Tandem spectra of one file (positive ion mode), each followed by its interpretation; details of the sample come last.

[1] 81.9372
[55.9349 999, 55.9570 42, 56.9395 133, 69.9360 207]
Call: Likely inorganic or metal-containing ion. Estimated probability 0.80. Observed at 0.2 min.

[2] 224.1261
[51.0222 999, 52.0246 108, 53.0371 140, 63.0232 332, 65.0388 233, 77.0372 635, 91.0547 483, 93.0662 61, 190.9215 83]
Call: Tentative composition C12H18NO3+. A better scan would help confirm this. Estimated probability 0.84. Observed at 0.3 min.
Peak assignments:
91.0547: C7H7+
77.0372: C6H5+
65.0388: C5H5+
63.0232: C5H3+
53.0371: C4H5+
51.0222: C4H3+

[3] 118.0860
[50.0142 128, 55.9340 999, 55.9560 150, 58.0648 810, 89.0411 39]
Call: Tentative composition C5H12NO2+. Some main peaks are unassigned, so the spectrum may be mixed. Observed at 0.3 min.

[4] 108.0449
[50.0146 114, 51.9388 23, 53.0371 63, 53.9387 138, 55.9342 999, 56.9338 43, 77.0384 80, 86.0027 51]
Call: Tentative composition C6H6NO+. A better scan would help confirm this. Some main peaks are unassigned, so the spectrum may be mixed. Observed at 0.4 min.

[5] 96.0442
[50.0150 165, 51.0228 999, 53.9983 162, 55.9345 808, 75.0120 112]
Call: Tentative composition C5H6NO+. Estimated probability 0.65. Observed at 0.4 min.
Candidates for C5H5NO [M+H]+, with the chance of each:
3-hydroxypyridine, Oc1cccnc1 0.28
none of these 0.72
Peak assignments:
53.9983: C2NO+ (C3H6 lost)
51.0228: C4H3+ (CH3NO lost)

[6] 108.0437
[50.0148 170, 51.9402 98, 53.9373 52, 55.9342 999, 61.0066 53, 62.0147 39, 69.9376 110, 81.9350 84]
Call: Tentative composition C6H6NO+. A better scan would help confirm this. Some main peaks are unassigned, so the spectrum may be mixed. Observed at 0.4 min.

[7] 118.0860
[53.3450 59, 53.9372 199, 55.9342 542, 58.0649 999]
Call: Tentative composition C5H12NO2+. Class: Carboxylic acids and derivatives. Estimated probability 0.85. Observed at 0.5 min.
Peak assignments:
58.0649: C3H8N+ (C2H4O2 lost)

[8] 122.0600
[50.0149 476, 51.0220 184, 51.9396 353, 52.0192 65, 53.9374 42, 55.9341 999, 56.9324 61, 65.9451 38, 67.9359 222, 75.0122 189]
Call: Tentative composition C7H8NO+. Some main peaks are unassigned, so the spectrum may be mixed. Observed at 0.5 min.

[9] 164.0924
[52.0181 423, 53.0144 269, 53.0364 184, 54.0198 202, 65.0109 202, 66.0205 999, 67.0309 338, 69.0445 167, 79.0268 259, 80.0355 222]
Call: [M+H]+ of C7H9N5, probably 6-dimethylaminopurine, CN(C)c1ncnc2nc[nH]c12. Estimated probability 0.85. Observed at 0.5 min.
Candidates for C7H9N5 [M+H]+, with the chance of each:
6-dimethylaminopurine, CN(C)c1ncnc2nc[nH]c12 0.85
none of these 0.15
Peak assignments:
69.0445: C3H5N2+ (C4H5N3 lost)
53.0144: C2HN2+
52.0181: C3H2N+

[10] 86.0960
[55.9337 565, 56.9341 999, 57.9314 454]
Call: Tentative composition C5H12N+. Some main peaks are unassigned, so the spectrum may be mixed. Observed at 0.5 min.

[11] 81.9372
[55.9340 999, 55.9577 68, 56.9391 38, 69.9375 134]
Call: Likely inorganic or metal-containing ion. Estimated probability 0.80. Observed at 0.6 min.

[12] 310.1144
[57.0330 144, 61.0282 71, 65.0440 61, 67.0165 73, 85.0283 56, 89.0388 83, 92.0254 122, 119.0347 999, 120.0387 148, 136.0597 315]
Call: Likely formula C12H15N5O5 ([M+H]+, ion C12H16N5O5+). Estimated probability 0.82. Observed at 0.6 min.
Candidates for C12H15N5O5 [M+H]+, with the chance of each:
CC(=O)OCC1OC(n2cnc3c(N)ncnc32)C(O)C1O 0.26
none of these 0.74
Peak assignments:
89.0388: C7H5+
85.0283: C4H5O2+
67.0165: C4H3O+
61.0282: C2H5O2+
57.0330: C3H5O+

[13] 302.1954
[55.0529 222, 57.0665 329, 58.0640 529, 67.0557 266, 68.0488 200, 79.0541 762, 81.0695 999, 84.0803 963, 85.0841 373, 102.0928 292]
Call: Likely formula C15H27NO5 ([M+H]+, ion C15H28NO5+). Estimated probability 0.78. Observed at 0.7 min.
Candidates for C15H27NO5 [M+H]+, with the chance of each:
CC1(C)CC(OC(=O)CCC(=O)O)CC(C)(C)N1CCO 0.11
CC1(C)CC(O)CC(C)(C)N1CCOC(=O)CCC(=O)O 0.04
none of these 0.85
Peak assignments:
84.0803: C5H10N+
81.0695: C6H9+
79.0541: C6H7+
68.0488: C4H6N+
58.0640: C3H8N+
55.0529: C4H7+

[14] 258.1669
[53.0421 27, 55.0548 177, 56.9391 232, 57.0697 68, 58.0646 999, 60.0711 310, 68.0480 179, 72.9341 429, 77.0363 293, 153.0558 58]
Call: Tentative composition C13H24NO4+. A better scan would help confirm this. Estimated probability 0.73. Observed at 0.7 min.
Peak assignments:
68.0480: C4H6N+
58.0646: C3H8N+
57.0697: C4H9+
55.0548: C4H7+

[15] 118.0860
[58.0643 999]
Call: Composition C5H12NO2+; not identified further. Class: Carboxylic acids and derivatives. Estimated probability 0.98. Observed at 0.8 min.
Peak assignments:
58.0643: C3H8N+ (C2H4O2 lost)

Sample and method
Species: Antarctic bacteria
Mass spectrometer: Agilent QTOF
Preparation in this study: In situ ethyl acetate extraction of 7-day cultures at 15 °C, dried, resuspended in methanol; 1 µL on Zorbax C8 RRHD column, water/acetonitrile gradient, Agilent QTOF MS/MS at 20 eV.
Medium: ISP4
Treatment: sodium nitroprusside (SNP)
Study: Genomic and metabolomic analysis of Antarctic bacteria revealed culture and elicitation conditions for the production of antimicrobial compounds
Keywords: Metabolome, Antarctic, Bacteria
MassIVE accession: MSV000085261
